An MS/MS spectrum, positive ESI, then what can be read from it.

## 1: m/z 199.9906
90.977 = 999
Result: Likely salt cluster ion: C4H3NO2F3Na2+. Estimated probability 0.97. Observed at 11.7 min. Energy setting: 53.

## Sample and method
MS platform: Thermo Q Exactive Orbitrap
Sample metadata: run type: pooled QC; material: Duodenum; treatment group: Quality Control; chromatography: HILIC; Merck SeQuant ZIC-HILIC (150 x 2.1 mm, 5 µm); sample source: Quality Control
Data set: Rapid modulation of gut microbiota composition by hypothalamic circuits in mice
